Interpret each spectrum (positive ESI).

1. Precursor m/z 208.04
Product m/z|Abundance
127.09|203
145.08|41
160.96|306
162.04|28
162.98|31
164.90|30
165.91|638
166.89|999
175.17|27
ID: Likely inorganic or metal-containing ion. A better scan would help confirm this. Estimated probability 0.78. tR 20.3 min.

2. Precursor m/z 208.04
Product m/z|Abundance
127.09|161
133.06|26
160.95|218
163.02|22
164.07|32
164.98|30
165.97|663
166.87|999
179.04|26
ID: Likely inorganic or metal-containing ion. Estimated probability 0.80. tR 20.0 min.

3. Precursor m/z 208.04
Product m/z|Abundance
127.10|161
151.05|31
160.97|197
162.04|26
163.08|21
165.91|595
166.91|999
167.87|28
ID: Likely inorganic or metal-containing ion. A better scan would help confirm this. Estimated probability 0.76. tR 20.4 min.

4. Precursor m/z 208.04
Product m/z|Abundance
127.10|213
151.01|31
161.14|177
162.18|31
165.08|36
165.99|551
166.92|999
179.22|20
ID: Likely inorganic or metal-containing ion. A better scan would help confirm this. Estimated probability 0.73. tR 20.0 min.

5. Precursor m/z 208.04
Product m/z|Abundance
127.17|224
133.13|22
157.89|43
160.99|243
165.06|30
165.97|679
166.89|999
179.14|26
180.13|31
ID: Likely inorganic or metal-containing ion. A better scan would help confirm this. Estimated probability 0.78. tR 20.3 min.

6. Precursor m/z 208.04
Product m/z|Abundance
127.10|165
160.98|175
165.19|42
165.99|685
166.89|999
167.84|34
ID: Likely inorganic or metal-containing ion. A better scan would help confirm this. Estimated probability 0.74. tR 20.3 min.

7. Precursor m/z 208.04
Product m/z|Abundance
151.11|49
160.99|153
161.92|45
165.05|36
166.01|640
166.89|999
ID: Likely inorganic or metal-containing ion. A better scan would help confirm this. Estimated probability 0.78. tR 20.1 min.

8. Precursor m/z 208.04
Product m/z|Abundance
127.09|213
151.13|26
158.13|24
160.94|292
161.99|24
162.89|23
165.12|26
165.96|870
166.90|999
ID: Likely inorganic or metal-containing ion. Estimated probability 0.65. tR 20.0 min.

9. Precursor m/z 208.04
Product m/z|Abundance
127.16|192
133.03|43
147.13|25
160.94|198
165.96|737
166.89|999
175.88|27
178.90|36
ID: Likely inorganic or metal-containing ion. A better scan would help confirm this. Estimated probability 0.78. tR 20.2 min.

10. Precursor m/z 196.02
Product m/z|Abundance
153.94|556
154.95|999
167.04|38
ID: Likely inorganic or metal-containing ion. A better scan would help confirm this. Estimated probability 0.78. tR 20.2 min.

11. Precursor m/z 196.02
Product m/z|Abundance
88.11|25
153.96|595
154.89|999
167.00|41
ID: Likely inorganic or metal-containing ion. A better scan would help confirm this. Estimated probability 0.78. tR 20.2 min.

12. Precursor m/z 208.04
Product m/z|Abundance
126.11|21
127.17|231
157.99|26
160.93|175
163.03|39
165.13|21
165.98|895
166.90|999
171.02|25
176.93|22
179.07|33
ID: Likely inorganic or metal-containing ion. Estimated probability 0.65. tR 20.2 min.

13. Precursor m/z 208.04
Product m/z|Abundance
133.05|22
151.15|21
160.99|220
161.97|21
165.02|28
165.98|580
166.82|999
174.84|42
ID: Likely inorganic or metal-containing ion. A better scan would help confirm this. Estimated probability 0.78. tR 20.4 min.

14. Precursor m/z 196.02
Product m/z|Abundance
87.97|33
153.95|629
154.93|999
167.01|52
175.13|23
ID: Likely inorganic or metal-containing ion. Estimated probability 0.65. tR 20.2 min.

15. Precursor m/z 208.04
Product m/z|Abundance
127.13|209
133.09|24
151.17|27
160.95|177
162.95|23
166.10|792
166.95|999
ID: Likely inorganic or metal-containing ion. A better scan would help confirm this. Estimated probability 0.66. tR 20.1 min.

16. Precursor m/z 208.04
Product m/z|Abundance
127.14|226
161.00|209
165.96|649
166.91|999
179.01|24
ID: Likely inorganic or metal-containing ion. A better scan would help confirm this. Estimated probability 0.78. tR 20.1 min.

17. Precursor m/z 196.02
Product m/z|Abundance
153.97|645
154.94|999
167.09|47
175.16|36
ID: Likely inorganic or metal-containing ion. Estimated probability 0.80. tR 20.3 min.

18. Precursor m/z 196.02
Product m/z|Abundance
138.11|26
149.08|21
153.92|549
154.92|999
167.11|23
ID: Likely inorganic or metal-containing ion. Estimated probability 0.80. tR 20.3 min.

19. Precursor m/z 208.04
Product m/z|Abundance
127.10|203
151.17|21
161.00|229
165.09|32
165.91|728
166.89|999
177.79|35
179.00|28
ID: Likely inorganic or metal-containing ion. A better scan would help confirm this. Estimated probability 0.75. tR 20.2 min.

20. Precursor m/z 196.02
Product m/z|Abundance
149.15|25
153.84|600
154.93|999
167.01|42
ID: Likely inorganic or metal-containing ion. A better scan would help confirm this. Estimated probability 0.78. tR 20.4 min.

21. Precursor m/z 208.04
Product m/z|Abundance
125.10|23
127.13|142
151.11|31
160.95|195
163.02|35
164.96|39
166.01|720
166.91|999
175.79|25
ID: Likely inorganic or metal-containing ion. A better scan would help confirm this. Estimated probability 0.78. tR 20.3 min.

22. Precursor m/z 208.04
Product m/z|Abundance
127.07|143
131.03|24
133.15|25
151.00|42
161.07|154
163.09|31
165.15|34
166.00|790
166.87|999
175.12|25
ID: Likely inorganic or metal-containing ion. A better scan would help confirm this. Estimated probability 0.78. tR 20.3 min.

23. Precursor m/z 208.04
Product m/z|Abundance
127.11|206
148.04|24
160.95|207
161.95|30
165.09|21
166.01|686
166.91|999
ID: Likely inorganic or metal-containing ion. A better scan would help confirm this. Estimated probability 0.72. tR 20.1 min.

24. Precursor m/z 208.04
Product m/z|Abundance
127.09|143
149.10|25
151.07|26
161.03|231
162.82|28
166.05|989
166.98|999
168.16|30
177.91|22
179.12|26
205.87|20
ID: Likely inorganic or metal-containing ion. A better scan would help confirm this. Estimated probability 0.73. tR 20.0 min.

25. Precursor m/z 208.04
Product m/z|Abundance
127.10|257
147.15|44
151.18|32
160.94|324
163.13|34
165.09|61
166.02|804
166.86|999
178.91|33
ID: Likely inorganic or metal-containing ion. A better scan would help confirm this. Estimated probability 0.78. tR 20.1 min.

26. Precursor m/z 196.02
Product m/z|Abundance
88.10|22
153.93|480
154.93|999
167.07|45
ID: Likely inorganic or metal-containing ion. Estimated probability 0.65. tR 20.2 min.

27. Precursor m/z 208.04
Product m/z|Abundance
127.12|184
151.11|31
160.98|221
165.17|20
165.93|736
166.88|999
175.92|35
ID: Likely inorganic or metal-containing ion. Estimated probability 0.65. tR 20.2 min.

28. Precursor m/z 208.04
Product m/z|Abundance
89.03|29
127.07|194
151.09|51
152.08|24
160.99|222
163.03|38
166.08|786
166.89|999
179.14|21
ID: Likely inorganic or metal-containing ion. A better scan would help confirm this. Estimated probability 0.76. tR 20.2 min.

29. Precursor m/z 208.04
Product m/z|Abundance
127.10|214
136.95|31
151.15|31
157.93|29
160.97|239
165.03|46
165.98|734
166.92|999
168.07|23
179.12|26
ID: Likely inorganic or metal-containing ion. A better scan would help confirm this. Estimated probability 0.77. tR 20.0 min.

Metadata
Species: Thalassiosira pseudonana
MS platform: Thermo Scientific LTQ FT Ultra
Study design: The study characterizes dissolved organic matter produced by the diatom Thalassiosira pseudonana using untargeted metabolomics. It profiles both intracellular (endo) and extracellular (exo) metabolites.
Preparation in this study: Extracts reconstituted in 90:10 water:acetonitrile; reverse-phase Synergi Fusion-RP column; LTQ FT Ultra, ESI positive, m/z 100-1000.
Extract: 90:10 water:acetonitrile
Method: reverse phase LC, LTQ FT Ultra, ESI positive
Dataset: MetaboLights MTBLS144 - GNPS Dissolved organic matter produced by Thalassiosira pseudonana
Tags: Thalassiosira pseudonana
